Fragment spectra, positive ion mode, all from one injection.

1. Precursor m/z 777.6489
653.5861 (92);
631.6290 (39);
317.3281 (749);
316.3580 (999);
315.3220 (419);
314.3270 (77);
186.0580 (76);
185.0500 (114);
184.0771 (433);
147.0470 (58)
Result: Best ion formula, uncertain: C43H90N2O7P+. Much of the strong signal is not assigned to this ion. RT = 1639 s

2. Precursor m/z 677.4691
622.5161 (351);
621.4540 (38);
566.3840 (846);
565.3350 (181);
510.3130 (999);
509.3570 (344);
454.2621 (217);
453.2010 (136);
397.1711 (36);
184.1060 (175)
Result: Best ion formula, uncertain: C43H66O4P+. A better scan would help confirm this. Much of the strong signal is not assigned to this ion. RT = 1640 s

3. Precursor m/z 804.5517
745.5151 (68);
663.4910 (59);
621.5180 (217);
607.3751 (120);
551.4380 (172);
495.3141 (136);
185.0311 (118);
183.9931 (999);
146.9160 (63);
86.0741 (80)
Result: Best ion formula, uncertain: C44H80NNaO8P+. RT = 1640 s

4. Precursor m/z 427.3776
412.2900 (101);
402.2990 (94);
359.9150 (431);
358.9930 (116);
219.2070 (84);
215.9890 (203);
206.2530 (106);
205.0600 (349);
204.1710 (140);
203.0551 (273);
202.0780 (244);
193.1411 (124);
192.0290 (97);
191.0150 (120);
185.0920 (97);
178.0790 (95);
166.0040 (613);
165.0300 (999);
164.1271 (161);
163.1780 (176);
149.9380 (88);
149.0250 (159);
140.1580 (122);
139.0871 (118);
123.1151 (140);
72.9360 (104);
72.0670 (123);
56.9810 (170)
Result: Best ion formula, uncertain: C26H51O4+. A better scan would help confirm this. Much of the strong signal is not assigned to this ion. RT = 1640 s

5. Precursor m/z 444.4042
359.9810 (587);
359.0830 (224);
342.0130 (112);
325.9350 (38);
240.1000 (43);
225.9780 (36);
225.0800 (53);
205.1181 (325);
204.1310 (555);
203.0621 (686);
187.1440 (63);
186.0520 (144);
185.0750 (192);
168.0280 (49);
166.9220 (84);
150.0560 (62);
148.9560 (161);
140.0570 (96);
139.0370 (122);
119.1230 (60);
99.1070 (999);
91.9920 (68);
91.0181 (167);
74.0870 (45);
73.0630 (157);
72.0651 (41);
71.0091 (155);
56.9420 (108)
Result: Composition C26H54NO4+; not identified further. A better scan would help confirm this. Much of the strong signal is not assigned to this ion. RT = 1640 s

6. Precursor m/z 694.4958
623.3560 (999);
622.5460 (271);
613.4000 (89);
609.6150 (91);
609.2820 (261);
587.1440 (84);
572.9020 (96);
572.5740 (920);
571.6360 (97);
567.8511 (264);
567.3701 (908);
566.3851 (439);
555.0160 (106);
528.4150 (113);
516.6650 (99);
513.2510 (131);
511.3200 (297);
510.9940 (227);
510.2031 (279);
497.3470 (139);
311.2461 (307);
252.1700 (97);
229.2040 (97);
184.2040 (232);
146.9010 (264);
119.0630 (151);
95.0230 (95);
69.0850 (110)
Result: Best ion formula, uncertain: C43H69NO4P+. This ion alone may not settle the call. Much of the strong signal is not assigned to this ion. RT = 1640 s

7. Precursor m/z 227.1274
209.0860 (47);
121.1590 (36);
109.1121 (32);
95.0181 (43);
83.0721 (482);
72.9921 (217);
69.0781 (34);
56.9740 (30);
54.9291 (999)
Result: Best ion formula, uncertain: C12H19O4+. A better scan would help confirm this. Much of the strong signal is not assigned to this ion. RT = 1641 s

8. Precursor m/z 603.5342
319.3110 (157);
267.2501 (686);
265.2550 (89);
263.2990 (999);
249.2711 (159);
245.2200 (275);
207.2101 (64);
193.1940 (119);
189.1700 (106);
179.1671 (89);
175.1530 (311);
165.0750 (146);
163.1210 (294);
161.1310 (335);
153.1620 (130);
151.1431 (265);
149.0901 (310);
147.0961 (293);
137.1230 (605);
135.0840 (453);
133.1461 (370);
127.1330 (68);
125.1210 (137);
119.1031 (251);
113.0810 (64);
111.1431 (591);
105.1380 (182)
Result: Best ion formula, uncertain: C39H71O4+. RT = 1641 s

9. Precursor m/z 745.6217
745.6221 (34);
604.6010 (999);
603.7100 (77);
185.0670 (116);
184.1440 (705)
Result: Likely the lipid PE-Cer 40:1;O2 (C42H85N2O6P, [M+H]+). Estimated probability 0.75. RT = 1642 s.
Peak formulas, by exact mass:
  745.6221 precursor
  604.6010 C40H78NO2+
  185.0670 C4H14N2O4P+

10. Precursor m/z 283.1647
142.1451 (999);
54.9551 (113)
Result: Best ion formula, uncertain: C14H23N2O4+. A better scan would help confirm this. Estimated probability 0.71. RT = 1642 s.
Chance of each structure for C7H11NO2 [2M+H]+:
  1-morpholin-4-ylprop-2-en-1-one, C=CC(=O)N1CCOCC1, p=0.24
  other, p=0.76

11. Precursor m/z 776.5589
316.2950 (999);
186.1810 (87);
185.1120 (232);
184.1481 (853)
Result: Best ion formula, uncertain: C45H79NO7P+. A better scan would help confirm this. RT = 1642 s

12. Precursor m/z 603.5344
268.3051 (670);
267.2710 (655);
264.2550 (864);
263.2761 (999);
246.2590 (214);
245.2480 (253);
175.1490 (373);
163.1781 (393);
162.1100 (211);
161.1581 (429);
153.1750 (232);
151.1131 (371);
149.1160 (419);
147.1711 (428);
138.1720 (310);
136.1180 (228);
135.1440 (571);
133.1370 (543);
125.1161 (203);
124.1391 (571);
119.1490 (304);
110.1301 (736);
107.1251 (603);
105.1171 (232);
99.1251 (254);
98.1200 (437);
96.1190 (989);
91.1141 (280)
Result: Best ion formula, uncertain: C39H71O4+. Much of the strong signal is not assigned to this ion. RT = 1642 s

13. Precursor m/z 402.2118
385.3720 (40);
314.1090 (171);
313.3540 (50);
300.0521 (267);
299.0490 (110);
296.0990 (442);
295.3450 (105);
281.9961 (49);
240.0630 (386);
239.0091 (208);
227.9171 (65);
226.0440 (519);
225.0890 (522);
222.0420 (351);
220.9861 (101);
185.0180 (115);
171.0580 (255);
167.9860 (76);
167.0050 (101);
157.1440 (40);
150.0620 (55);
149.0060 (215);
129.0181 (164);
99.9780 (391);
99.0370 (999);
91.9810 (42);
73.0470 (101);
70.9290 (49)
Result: Likely siloxane background ion. A better scan would help confirm this. Estimated probability 0.93. RT = 1642 s

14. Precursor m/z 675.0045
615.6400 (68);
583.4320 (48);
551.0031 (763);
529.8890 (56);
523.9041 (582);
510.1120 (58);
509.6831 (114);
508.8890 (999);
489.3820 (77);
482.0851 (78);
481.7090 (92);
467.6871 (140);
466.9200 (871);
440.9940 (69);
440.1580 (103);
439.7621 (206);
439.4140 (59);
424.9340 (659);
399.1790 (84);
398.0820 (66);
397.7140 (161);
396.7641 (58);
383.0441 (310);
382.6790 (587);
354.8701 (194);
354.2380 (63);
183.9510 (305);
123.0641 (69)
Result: Likely inorganic or metal-containing ion. Estimated probability 0.65. RT = 1643 s

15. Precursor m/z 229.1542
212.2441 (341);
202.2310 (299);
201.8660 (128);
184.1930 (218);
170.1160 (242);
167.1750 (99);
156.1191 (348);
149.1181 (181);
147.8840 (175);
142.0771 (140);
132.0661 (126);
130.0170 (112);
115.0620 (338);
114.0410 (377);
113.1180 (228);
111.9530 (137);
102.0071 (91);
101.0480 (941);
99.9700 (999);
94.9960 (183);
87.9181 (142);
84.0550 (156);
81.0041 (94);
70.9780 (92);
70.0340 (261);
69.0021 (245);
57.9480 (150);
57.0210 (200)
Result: Best ion formula, uncertain: C11H21N2O3+. A better scan would help confirm this. Much of the strong signal is not assigned to this ion. RT = 1643 s

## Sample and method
Sample origin: Homo sapiens
Mass spectrometer: Orbitrap Eclipse
Preparation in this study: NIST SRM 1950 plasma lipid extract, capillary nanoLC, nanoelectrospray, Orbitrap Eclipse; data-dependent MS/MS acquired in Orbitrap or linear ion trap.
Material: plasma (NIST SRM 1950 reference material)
Method: MS/MS in quadrupole linear ion trap
Project: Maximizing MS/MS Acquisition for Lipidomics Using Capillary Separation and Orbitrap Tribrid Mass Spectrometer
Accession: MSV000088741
